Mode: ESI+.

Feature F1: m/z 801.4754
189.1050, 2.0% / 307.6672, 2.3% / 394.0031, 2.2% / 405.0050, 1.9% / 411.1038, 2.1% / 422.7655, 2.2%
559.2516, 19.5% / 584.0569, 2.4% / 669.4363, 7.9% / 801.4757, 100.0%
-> Ion formula probably C43H70NaO12+. Eluted at 11.4 min.
Fragment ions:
801.4757 C43H70NaO12+ (precursor)
669.4363 C38H62NaO8+
559.2516 C28H40NaO10+

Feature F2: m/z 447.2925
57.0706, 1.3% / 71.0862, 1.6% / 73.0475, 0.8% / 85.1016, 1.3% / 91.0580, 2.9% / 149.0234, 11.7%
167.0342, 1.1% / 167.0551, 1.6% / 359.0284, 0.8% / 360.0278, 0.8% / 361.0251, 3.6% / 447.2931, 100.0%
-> Composition C21H44NaO8+; not identified further. Another ion of the same compound would help confirm this. Eluted at 16.4 min.

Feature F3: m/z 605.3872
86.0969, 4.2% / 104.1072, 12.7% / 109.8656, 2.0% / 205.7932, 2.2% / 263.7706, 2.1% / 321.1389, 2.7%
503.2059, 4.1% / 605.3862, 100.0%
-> Fragments with one fitting formula: 104.1072 C5H14NO+, 86.0969 C5H12N+. Possible markers: 104.1072 (choline), 86.0969 (leucine or isoleucine immonium). Eluted at 17.0 min.

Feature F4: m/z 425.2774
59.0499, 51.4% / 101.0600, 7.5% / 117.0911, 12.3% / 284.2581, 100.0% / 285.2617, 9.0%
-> Likely the lipid PE-Cer 17:0;O2 (C19H41N2O6P, [M+H]+). Eluted at 13.3 min.
Fragment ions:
284.2581 C17H34NO2+
117.0911 C6H13O2+
101.0600 C5H9O2+
59.0499 C3H7O+

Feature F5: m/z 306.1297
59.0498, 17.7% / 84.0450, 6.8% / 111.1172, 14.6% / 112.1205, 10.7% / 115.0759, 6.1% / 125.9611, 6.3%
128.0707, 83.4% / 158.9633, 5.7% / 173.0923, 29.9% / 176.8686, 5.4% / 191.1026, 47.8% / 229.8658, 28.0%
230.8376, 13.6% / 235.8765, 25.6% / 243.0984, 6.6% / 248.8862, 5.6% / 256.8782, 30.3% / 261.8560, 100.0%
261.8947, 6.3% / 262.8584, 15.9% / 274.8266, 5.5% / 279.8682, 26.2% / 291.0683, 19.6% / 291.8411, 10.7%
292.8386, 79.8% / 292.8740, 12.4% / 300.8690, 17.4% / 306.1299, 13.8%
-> Likely formula C11H19N3O7 ([M+H]+, ion C11H20N3O7+). Some main peaks are unassigned, so the spectrum may be mixed. Eluted at 9.6 min.

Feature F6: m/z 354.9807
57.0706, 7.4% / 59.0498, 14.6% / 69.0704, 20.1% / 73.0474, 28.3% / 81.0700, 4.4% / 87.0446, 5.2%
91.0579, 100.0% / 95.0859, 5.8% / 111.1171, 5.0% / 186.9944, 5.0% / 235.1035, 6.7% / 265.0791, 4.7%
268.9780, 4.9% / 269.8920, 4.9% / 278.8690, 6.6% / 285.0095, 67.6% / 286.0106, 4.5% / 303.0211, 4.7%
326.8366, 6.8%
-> Fragments with one fitting formula: 95.0859 C7H11+, 87.0446 C4H7O2+, 69.0704 C5H9+, 59.0498 C3H7O+, 57.0706 C4H9+. Eluted at 16.4 min.

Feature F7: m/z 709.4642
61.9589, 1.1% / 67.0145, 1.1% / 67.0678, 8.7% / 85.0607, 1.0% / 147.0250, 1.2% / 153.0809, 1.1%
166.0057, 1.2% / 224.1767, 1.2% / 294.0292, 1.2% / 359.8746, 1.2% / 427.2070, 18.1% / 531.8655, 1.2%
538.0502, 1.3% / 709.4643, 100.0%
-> Ion formula probably C41H66NaO8+. A better scan would help confirm this. Eluted at 15.7 min.

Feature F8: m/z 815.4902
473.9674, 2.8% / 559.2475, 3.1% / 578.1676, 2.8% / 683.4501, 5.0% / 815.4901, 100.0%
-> Ion formula probably C44H72NaO12+. Eluted at 17.0 min.

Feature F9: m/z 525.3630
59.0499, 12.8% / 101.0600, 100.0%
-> Ion formula probably C26H53O10+. Eluted at 10.2 min.
Chance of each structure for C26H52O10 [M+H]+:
CC(=O)OCCCOCCCOCCCOCCCOCCCOCCCOCCCOCCCO (0.28)
CCCCCCCOCCOCCOCCOCCOCCOCCOCCOCCC(=O)OCC (0.05)
none of these (0.67)
Fragment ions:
101.0600 C5H9O2+
59.0499 C3H7O+

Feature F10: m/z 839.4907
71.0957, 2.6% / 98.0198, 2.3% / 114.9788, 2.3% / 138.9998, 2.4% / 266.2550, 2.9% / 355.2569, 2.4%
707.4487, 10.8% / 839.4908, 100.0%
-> Ion formula probably C46H72NaO12+. Eluted at 14.8 min.
Fragment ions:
839.4908 C46H72NaO12+ (precursor)
707.4487 C41H64NaO8+
138.9998 C4H4NaO4+

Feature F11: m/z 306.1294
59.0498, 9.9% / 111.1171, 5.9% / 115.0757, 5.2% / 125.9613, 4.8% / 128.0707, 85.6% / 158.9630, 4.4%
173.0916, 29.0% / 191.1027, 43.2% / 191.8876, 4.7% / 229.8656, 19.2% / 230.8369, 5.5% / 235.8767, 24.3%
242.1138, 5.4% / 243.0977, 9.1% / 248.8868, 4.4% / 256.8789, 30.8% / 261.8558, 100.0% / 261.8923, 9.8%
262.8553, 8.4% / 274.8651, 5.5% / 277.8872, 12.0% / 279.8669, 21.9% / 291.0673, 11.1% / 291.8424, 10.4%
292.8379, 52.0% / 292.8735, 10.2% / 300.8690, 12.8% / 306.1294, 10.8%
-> Likely formula C11H19N3O7 ([M+H]+, ion C11H20N3O7+). Some main peaks are unassigned, so the spectrum may be mixed. Eluted at 8.5 min.

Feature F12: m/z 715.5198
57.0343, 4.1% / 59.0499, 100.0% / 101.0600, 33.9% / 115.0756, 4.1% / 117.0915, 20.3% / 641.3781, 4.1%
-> Likely PPG (12), CC(O)COC(C)COC(C)COC(C)COC(C)COC(C)COC(C)COC(C)COC(C)COC(C)COC(C)COC(C)CO (C36H74O13, [M+H]+). Eluted at 14.5 min.
Chance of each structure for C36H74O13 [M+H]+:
PPG (12), CC(O)COC(C)COC(C)COC(C)COC(C)COC(C)COC(C)COC(C)COC(C)COC(C)COC(C)COC(C)CO (0.89)
none of these (0.11)
Fragment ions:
117.0915 C6H13O2+
115.0756 C6H11O2+
101.0600 C5H9O2+
59.0499 C3H7O+
57.0343 C3H5O+

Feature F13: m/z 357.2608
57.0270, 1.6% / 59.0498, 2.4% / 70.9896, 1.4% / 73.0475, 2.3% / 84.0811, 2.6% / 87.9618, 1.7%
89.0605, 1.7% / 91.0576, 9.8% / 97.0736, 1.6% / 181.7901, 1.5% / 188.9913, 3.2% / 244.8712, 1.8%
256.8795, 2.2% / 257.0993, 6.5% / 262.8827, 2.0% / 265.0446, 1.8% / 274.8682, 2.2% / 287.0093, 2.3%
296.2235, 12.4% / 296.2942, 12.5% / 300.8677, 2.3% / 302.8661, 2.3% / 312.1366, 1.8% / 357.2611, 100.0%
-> Fragments with one fitting formula: 89.0605 C4H9O2+, 84.0811 C5H10N+, 59.0498 C3H7O+. Possible markers: 84.0811 (lysine or pipecolate immonium). Eluted at 9.7 min.

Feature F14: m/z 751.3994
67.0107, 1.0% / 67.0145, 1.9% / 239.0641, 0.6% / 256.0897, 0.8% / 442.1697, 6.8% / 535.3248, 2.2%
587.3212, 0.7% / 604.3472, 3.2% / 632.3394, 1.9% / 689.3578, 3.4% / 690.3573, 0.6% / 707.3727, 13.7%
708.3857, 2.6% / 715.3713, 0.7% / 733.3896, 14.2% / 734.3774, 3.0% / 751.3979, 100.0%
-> Likely formula C37H56N6O9 ([M+Na]+, ion C37H56N6NaO9+). Another ion of the same compound would help confirm this. Eluted at 15.4 min.
Fragment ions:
751.3979 C37H56N6NaO9+ (precursor)
734.3774 C37H53N5NaO9+ (loss of NH3)
733.3896 C37H54N6NaO8+ (loss of H2O)
632.3394 C30H49N4NaO9+•
442.1697 C19H25N5NaO6+
256.0897 C5H14N5O7+
239.0641 C8H12N2NaO5+

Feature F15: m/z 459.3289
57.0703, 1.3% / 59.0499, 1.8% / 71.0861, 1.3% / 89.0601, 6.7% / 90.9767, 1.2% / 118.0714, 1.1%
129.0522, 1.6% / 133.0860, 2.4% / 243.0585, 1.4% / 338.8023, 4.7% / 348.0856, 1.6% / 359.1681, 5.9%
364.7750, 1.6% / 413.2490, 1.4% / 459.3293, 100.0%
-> Ion formula probably C23H48NaO7+. Eluted at 17.4 min.

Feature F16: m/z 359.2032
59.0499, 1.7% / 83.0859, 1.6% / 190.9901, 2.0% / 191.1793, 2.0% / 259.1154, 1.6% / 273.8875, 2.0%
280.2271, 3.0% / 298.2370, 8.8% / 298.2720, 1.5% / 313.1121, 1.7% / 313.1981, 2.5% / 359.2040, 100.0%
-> Losses from the precursor: CH2O2 to 313.1981. Fragments with one fitting formula: 83.0859 C6H11+. Eluted at 9.7 min.

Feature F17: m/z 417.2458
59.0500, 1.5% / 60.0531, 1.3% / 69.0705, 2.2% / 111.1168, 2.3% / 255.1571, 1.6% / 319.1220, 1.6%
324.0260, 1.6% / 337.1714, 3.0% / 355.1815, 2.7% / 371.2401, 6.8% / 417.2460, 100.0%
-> Fragments with one fitting formula: 111.1168 C8H15+, 69.0705 C5H9+. Eluted at 11.1 min.

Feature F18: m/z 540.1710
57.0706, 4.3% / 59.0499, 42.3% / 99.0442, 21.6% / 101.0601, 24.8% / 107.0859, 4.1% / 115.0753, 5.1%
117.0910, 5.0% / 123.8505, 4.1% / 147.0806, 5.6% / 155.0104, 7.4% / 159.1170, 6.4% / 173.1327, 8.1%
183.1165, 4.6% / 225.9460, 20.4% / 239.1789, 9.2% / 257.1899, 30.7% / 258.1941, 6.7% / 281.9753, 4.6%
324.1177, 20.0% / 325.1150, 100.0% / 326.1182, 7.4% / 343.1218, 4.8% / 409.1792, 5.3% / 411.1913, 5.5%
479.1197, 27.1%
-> Fragments with one fitting formula: 173.1327 C13H17+, 159.1170 C12H15+, 117.0910 C6H13O2+, 115.0753 C6H11O2+, 101.0601 C5H9O2+, 99.0442 C5H7O2+. Eluted at 15.5 min.

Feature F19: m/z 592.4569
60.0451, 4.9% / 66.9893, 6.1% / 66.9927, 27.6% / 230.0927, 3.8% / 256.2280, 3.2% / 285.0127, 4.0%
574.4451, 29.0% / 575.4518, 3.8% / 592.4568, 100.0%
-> Ion formula probably C35H62NO6+. Eluted at 9.7 min.

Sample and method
Source: Bathymodiolus brooksi
Instrument: Q Exactive
Preparation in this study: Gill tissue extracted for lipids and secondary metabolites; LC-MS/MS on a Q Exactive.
Material: gill tissue
Data set: Bathymodiolus comp
Tags: metabolomics
